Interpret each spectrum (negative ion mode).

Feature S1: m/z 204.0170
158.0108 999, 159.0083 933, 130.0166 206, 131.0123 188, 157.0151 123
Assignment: Mass differences fit CH2O2 to 158.0108, C2H2O3 to 130.0166. Observed at 16.1 min. Energy setting: 30.

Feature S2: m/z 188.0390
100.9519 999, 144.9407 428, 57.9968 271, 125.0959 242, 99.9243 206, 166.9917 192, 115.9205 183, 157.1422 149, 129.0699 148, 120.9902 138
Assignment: No confident match or formula. Observed at 16.1 min. Energy setting: 30.

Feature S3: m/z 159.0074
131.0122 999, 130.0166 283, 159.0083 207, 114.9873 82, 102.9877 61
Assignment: Likely formula C9H4O3 ([M-H]-, ion C9H3O3-). Estimated probability 0.84. Observed at 16.1 min. Energy setting: 30.

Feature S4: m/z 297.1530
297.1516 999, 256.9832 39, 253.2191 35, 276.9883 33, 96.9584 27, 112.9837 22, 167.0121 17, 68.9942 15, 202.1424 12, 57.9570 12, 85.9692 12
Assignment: Ion formula probably C16H25O3S-. This scan alone may not settle the call. Observed at 16.1 min. Energy setting: 30.

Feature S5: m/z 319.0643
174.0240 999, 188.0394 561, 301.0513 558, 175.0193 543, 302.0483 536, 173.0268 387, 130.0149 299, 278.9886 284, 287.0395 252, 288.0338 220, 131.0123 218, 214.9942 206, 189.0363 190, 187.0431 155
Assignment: Mass differences fit H2O to 301.0513. Observed at 16.1 min. Energy setting: 30.

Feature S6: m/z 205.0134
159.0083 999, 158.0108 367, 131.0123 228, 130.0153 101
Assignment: Ion formula probably C10H5O5-. Another ion of the same compound would help confirm this. Estimated probability 0.71. Observed at 16.1 min. Energy setting: 30.

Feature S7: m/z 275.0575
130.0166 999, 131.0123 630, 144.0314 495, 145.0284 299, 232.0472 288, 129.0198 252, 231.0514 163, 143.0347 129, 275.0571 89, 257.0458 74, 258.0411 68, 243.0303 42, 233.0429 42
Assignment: Probably not a sample metabolite as such: nickel adduct ion, NiC12H15N3O-. Estimated probability 0.51. Observed at 16.1 min. Energy setting: 30.

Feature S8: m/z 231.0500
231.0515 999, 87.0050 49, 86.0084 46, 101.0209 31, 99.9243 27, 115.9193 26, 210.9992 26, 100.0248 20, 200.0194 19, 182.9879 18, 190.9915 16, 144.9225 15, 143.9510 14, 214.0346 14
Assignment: Likely inorganic or metal-containing ion. This scan alone may not settle the call. Estimated probability 0.78. Observed at 16.1 min. Energy setting: 30.

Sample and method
Organism or sample type: Homo sapiens
Instrument: Agilent 6545 QTOF
This injection: extract: 80% methanol; strain: MDA-MB-231; material: breast cancer cells; genotype: control (empty vector); chromatography: Reversed phase; Agilent InfityLab Poroshell 120 SB-C18 (100 x 2.1mm, 2.7um)
Study: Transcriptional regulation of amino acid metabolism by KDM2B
